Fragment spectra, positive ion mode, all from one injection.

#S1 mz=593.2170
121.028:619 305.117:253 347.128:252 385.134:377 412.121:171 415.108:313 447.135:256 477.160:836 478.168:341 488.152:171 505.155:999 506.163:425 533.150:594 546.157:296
No formula scored well. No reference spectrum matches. tR 280 s.

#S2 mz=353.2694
81.070:539[C6H9+] 93.070:488[C7H9+] 95.086:502[C7H11+] 105.070:189[C8H9+] 107.086:330[C8H11+] 109.101:207[C8H13+] 121.101:345[C9H13+] 131.086:235[C10H11+] 135.117:315[C10H15+] 149.133:315[C11H17+] 163.148:226[C12H19+] 243.211:397[C18H27+] 261.222:792[C18H29O+] 312.063:999
Ion formula C21H37O4+; adduct and structure open. Estimated probability 1.00. tR 282 s.

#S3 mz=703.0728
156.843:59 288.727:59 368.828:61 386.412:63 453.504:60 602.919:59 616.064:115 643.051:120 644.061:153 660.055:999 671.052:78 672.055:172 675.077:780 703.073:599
Losses from the precursor: CO to 675.077, C2H4O2 to 643.051. No formula scored well. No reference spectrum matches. tR 285 s.

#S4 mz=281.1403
133.065:999[C9H9O+]
C15H21O5+; most likely C15H20O5 as [M+H]+. No structure assigned. Likely class: Benzene and substituted derivatives. Estimated probability 0.86. tR 290 s.

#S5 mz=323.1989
137.000:999[C3H6O4P+] 155.011:138[C3H8O5P+] 193.063:42[C7H14O4P+] 211.073:226[C7H16O5P+] 267.137:81[C11H24O5P+]
Likely butyl 3-dibutoxyphosphorylpropanoate, CCCCOC(=O)CCP(=O)(OCCCC)OCCCC (C15H31O5P, [M+H]+). Likely class: Organic phosphonic acids and derivatives. Estimated probability 0.73. tR 296 s.
Chance of each structure for C15H31O5P [M+H]+: butyl 3-dibutoxyphosphorylpropanoate, CCCCOC(=O)CCP(=O)(OCCCC)OCCCC (0.73); not listed (0.27)

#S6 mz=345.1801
81.070:159[C6H9+] 83.086:71[C6H11+] 95.086:167[C7H11+] 105.070:61[C8H9+] 109.101:69[C8H13+] 119.086:83[C9H11+] 121.102:75[C9H13+] 133.101:85[C10H13+] 135.117:108[C10H15+] 141.127:116[C9H17O+] 256.235:83 273.258:61 289.119:199[C11H23NaO5P+] 345.180:999[C15H31NaO5P+ precursor]
Tentatively butyl 3-dibutoxyphosphorylpropanoate, CCCCOC(=O)CCP(=O)(OCCCC)OCCCC (C15H31O5P, [M+Na]+). Likely class: Organic phosphonic acids and derivatives. Another ion of the same compound would help confirm this. Estimated probability 0.68. tR 296 s.

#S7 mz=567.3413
126.053:49[C4H9NNaO2+] 180.064:35[C7H11NNaO3+] 293.189:28[C19H26NaO+] 337.179:16[C20H26NaO3+] 350.210:36[C21H29NNaO2+] 436.283:43[C26H39NNaO3+] 450.262:150[C26H37NNaO4+] 464.275:12 482.289:235 567.341:999[C31H48N2NaO6+ precursor]
C31H48N2NaO6+; most likely C31H48N2O6 as [M+Na]+. No structure assigned. Another ion of the same compound would help confirm this. Estimated probability 0.86. tR 297 s.

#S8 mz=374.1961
83.086:65[C6H11+] 91.904:68 95.086:89[C7H11+] 105.034:269[C7H5O+] 121.102:69[C9H13+] 131.893:52 160.028:51 163.075:999[C10H11O2+] 356.281:120
C21H28NO5+; most likely C21H24O5 as [M+NH4]+. No structure assigned. Likely class: Benzene and substituted derivatives. Estimated probability 0.85. tR 314 s.
Chance of each structure for C21H24O5 [M+NH4]+: CC(COC(C)C(C)OC(=O)c1ccccc1)OC(=O)c1ccccc1 (in silico) (0.16); not listed (0.84)

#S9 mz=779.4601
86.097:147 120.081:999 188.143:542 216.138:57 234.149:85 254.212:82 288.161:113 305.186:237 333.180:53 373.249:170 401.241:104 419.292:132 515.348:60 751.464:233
Losses from the precursor: CO to 751.464. Fragments with one fitting formula: 120.081 C8H10N+, 86.097 C5H12N+. Often a marker: 120.081 (phenylalanine immonium); isomers are possible. No formula scored well. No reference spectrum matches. tR 320 s.

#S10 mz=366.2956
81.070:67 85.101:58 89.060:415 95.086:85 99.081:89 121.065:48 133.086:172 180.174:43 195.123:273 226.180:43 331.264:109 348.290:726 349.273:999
Fragments with one fitting formula: 133.086 C6H13O3+, 99.081 C6H11O+, 95.086 C7H11+, 89.060 C4H9O2+, 85.101 C6H13+, 81.070 C6H9+. Often a marker: 133.086 (polyethylene glycol unit), 89.060 (polyethylene glycol unit); isomers are possible. No formula scored well. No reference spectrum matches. tR 323 s.

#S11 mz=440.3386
81.070:122[C6H9+] 82.066:116[C5H8N+] 83.086:82[C6H11+] 94.065:169[C6H8N+] 95.086:83[C7H11+] 108.081:58[C7H10N+] 120.080:75[C8H10N+] 126.091:184[C7H12NO+] 138.091:999[C8H12NO+] 156.102:187[C8H14NO2+] 266.248:100[C17H32NO+] 374.304:244 404.317:158[C25H42NO3+] 422.327:182[C25H44NO4+]
Ion formula probably C25H46NO5+. Estimated probability 0.88. tR 325 s.

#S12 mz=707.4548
99.044:532[C5H7O2+] 107.086:176[C8H11+] 109.101:999[C8H13+] 123.117:277[C9H15+] 137.096:178[C9H13O+] 149.096:353[C10H13O+] 150.104:197[C10H14O+•] 159.081:179[C11H11O+] 183.117:178[C14H15+] 189.129:234 197.133:187[C15H17+] 221.153:215 269.190:371[C19H25O+] 287.201:192[C19H27O2+]
Ion formula probably C43H63O8+. Estimated probability 0.52. tR 329 s.

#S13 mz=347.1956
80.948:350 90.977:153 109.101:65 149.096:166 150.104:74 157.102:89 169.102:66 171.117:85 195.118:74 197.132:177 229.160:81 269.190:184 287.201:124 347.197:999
Fragments with one fitting formula: 171.117 C13H15+, 157.102 C12H13+, 149.096 C10H13O+, 109.101 C8H13+. No formula scored well. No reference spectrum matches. tR 330 s.

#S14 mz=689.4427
95.049:117[C6H7O+] 109.101:999[C8H13+] 119.086:184[C9H11+] 121.101:137[C9H13+] 135.080:105[C9H11O+] 137.096:135[C9H13O+] 149.096:220[C10H13O+] 157.101:108[C12H13+] 171.117:137[C13H15+] 179.107:140[C11H15O2+] 197.117:107[C11H17O3+] 197.133:131[C15H17+] 209.133:118[C16H17+] 229.159:169[C16H21O+]
C43H61O7+; most likely C43H60O7 as [M+H]+. No structure assigned. Likely class: Prenol lipids. Estimated probability 0.81. tR 330 s.

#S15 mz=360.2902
76.076:999[C3H10NO+] 79.055:79[C6H7+] 81.070:91[C6H9+] 91.054:78[C7H7+] 93.070:127[C7H9+] 95.085:104[C7H11+] 105.070:57[C8H9+] 107.086:70[C8H11+] 117.070:60[C9H9+] 119.086:68[C9H11+] 131.086:87[C10H11+] 133.101:73[C10H13+] 163.075:112[C10H11O2+] 360.290:135[C23H38NO2+ precursor]
[M+H]+ of C23H37NO2; a weak lead is N-(1-hydroxypropan-2-yl)icosa-5,8,11,14,17-pentaenamide, CCC=CCC=CCC=CCC=CCC=CCCCC(=O)NC(C)CO or something close to it. Estimated probability 0.51. tR 338 s.
Chance of each structure for C23H37NO2 [M+H]+: N-(3-hydroxypropyl)icosa-5,8,11,14,17-pentaenamide, CCC=CCC=CCC=CCC=CCC=CCCCC(=O)NCCCO (0.23); N-(1-hydroxypropan-2-yl)icosa-5,8,11,14,17-pentaenamide, CCC=CCC=CCC=CCC=CCC=CCCCC(=O)NC(C)CO (0.22); not listed (0.55)

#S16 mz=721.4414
113.059:50[C6H9O2+] 361.241:49 579.413:203[C34H56N2NaO4+] 639.437:940 721.439:999[C40H62N2NaO8+ precursor]
Ion formula probably C40H62N2NaO8+. Estimated probability 0.83. tR 340 s.
Chance of each structure for C40H62N2O8 [M+Na]+: CC(=O)NC(C)C(CC=CCC(C=CC=CCC=CCC=CCC=CCCCCCCC(OC(C)=O)C(C)NC(C)=O)OC(C)=O)OC(C)=O (0.26); C=C(C)C1CCC2(C(=O)NCC(=O)OCC)CCC3(C)C(CCC4C5(C)CCC(OC(C)=O)C(C)(C(=O)NCC(=O)OCC)C5CCC43C)C12 (0.03); not listed (0.71)

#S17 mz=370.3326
81.070:355[C6H9+] 85.101:224[C6H13+] 89.060:394 93.070:150[C7H9+] 95.086:526[C7H11+] 109.101:218[C8H13+] 121.065:829[C8H9O+] 123.117:181[C9H15+] 133.086:258 165.091:702[C10H13O2+] 227.128:999 317.284:122[C22H37O+] 335.294:697[C22H39O2+] 352.321:239[C22H42NO2+]
Ion formula probably C22H44NO3+. Estimated probability 0.69. tR 340 s.

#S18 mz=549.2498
127.087:377[C6H11N2O+] 424.314:40 487.214:41[C31H27N4O2+] 503.242:53 516.215:46 531.239:614[C33H31N4O3+] 549.251:999[C33H33N4O4+ precursor]
Ion formula probably C33H33N4O4+. Estimated probability 0.51. tR 342 s.
Chance of each structure for C33H32N4O4 [M+H]+: C=Cc1c(C)c2cc3nc4c5c6nc(cc7[nH]c(cc1[nH]2)c(C)c7CC)C(C)=C6C(=O)OC5(O)C(=O)CCC4C3C (0.34); not listed (0.66)

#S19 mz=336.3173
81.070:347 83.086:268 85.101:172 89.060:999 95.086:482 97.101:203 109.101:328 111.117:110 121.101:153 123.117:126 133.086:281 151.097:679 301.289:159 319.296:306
Fragments with one fitting formula: 133.086 C6H13O3+, 123.117 C9H15+, 121.101 C9H13+, 111.117 C8H15+, 109.101 C8H13+, 97.101 C7H13+, 95.086 C7H11+, 89.060 C4H9O2+, 85.101 C6H13+, 83.086 C6H11+, 81.070 C6H9+. Often a marker: 133.086 (polyethylene glycol unit), 89.060 (polyethylene glycol unit); isomers are possible. No formula scored well. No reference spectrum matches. tR 354 s.

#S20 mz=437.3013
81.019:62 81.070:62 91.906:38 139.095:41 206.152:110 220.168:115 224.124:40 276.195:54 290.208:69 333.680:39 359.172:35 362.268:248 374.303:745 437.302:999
Ion formula probably C27H42NaO3+. Another ion of the same compound would help confirm this. Some main peaks are unassigned, so the spectrum may be mixed. tR 357 s.

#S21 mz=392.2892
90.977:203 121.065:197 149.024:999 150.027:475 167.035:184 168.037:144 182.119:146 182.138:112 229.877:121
Ion formula probably C24H39O4+. What was isolated is the M+1 isotope of that ion. Estimated probability 0.65. tR 368 s.

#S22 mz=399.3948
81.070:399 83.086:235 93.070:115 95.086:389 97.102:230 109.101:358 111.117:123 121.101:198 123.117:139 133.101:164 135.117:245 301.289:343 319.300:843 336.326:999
Candidate ion formulas, none certain: C24H51N2O2+ (84% of fragment height). If right, neutral C24H50N2O2, [M+H]+. Under C24H51N2O2+: main product ions: 336.326 C22H42NO+, 135.117 C10H15+, 133.101 C10H13+, 123.117 C9H15+, 121.101 C9H13+, 111.117 C8H15+, 109.101 C8H13+, 97.102 C7H13+, 95.086 C7H11+, 93.070 C7H9+, 83.086 C6H11+, 81.070 C6H9+. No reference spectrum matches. tR 368 s.

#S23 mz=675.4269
93.070:122[C7H9+] 107.086:196[C8H11+] 109.065:102[C7H9O+] 109.101:999[C8H13+] 119.086:165[C9H11+] 121.101:118[C9H13+] 133.101:149[C10H13+] 145.101:202[C11H13+] 149.096:275[C10H13O+] 157.101:174[C12H13+] 159.117:134[C12H15+] 161.096:110[C11H13O+] 179.107:117[C11H15O2+] 221.133:103[C17H17+]
[M+H]+ of C42H58O7; a weak lead is CC(=O)OC1CC(C)(C)C(=C=CC(=CC=CC(C)=CC=CC=C(C)C=CC=C(C)C(=O)CC23OC2(C)CC(O)CC3(C)C)CO)C(C)(O)C1 or something close to it. Estimated probability 0.52. tR 371 s.
Chance of each structure for C42H58O7 [M+H]+: CC(=O)OC1CC(C)(C)C(=C=CC(=CC=CC(C)=CC=CC=C(C)C=CC=C(C)C(=O)CC23OC2(C)CC(O)CC3(C)C)CO)C(C)(O)C1 (0.26); CC(=O)OC1CC(C)(C)C(=C2OC2C(C)=CC=CC(C)=CC=CC=C(C)C=CC=C(C)C(=O)CC23OC2(C)CC(O)CC3(C)C)C(C)(O)C1 (0.04); not listed (0.70)

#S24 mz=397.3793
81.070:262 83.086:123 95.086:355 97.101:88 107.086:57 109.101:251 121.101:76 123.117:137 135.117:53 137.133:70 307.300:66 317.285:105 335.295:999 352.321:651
Losses from the precursor: C2H7N to 352.321. Fragments with one fitting formula: 137.133 C10H17+, 135.117 C10H15+, 123.117 C9H15+, 121.101 C9H13+, 109.101 C8H13+, 107.086 C8H11+, 97.101 C7H13+, 95.086 C7H11+, 83.086 C6H11+, 81.070 C6H9+. Candidate ion formulas, none certain: C24H49N2O2+ (76% of fragment height). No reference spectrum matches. tR 387 s.

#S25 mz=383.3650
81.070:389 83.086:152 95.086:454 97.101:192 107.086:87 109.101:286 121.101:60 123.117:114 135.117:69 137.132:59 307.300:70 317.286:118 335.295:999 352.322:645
Losses from the precursor: CH5N to 352.322. Fragments with one fitting formula: 137.132 C10H17+, 135.117 C10H15+, 123.117 C9H15+, 121.101 C9H13+, 109.101 C8H13+, 107.086 C8H11+, 97.101 C7H13+, 95.086 C7H11+, 83.086 C6H11+, 81.070 C6H9+. Candidate ion formulas, none certain: C23H47N2O2+ (72% of fragment height). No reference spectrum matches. tR 389 s.

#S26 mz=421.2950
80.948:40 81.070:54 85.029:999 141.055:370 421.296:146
Candidate ion formulas, none certain: C25H41O5+ (74% of fragment height). If right, neutral C25H40O5, [M+H]+. Under C25H41O5+: main product ions: 141.055 C7H9O3+, 85.029 C4H5O2+, 81.070 C6H9+. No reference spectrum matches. tR 390 s.

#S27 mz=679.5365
75.044:187[C3H7O2+] 79.055:209[C6H7+] 81.070:157[C6H9+] 83.086:919[C6H11+] 85.065:591[C5H9O+] 91.054:86[C7H7+] 93.070:84[C7H9+] 105.070:138[C8H9+] 111.081:272[C7H11O+] 115.112:999[C7H15O+] 123.081:96[C8H11O+] 131.086:162[C10H11+] 137.096:382[C9H13O+] 163.112:168[C11H15O+]
C37H75O10+; most likely C37H74O10 as [M+H]+. No structure assigned. Estimated probability 0.76. tR 397 s.
Chance of each structure for C37H74O10 [M+H]+: 4,6,8,10,12,14,16,18,20,22-decamethoxyheptacos-1-ene, C=CCC(CC(CC(CC(CC(CC(CC(CC(CC(CC(CCCCC)OC)OC)OC)OC)OC)OC)OC)OC)OC)OC (0.44); not listed (0.56)

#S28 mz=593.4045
81.070:198[C6H9+] 93.070:126[C7H9+] 95.049:150[C6H7O+] 95.086:168[C7H11+] 97.028:51[C5H5O2+] 97.065:94[C6H9O+] 105.070:100[C8H9+] 109.065:204[C7H9O+] 109.102:122[C8H13+] 111.080:189[C7H11O+] 123.117:419[C9H15+] 131.086:47[C10H11+] 133.102:371[C10H13+] 151.112:999[C10H15O+]
Ion formula probably C34H57O8+. Estimated probability 0.61. tR 398 s.

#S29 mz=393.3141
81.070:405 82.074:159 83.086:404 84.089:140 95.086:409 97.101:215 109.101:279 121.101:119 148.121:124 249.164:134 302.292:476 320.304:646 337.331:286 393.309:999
Fragments with one fitting formula: 121.101 C9H13+, 109.101 C8H13+, 97.101 C7H13+, 95.086 C7H11+, 83.086 C6H11+, 81.070 C6H9+. No formula scored well. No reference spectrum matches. tR 401 s.

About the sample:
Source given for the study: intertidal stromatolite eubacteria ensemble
Mass spectrometer: Q Exactive
Preparation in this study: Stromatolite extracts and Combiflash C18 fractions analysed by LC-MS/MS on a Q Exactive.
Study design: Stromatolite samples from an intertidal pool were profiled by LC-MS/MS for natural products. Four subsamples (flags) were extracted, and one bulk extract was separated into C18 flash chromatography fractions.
Run details: setting: intertidal pool
Study: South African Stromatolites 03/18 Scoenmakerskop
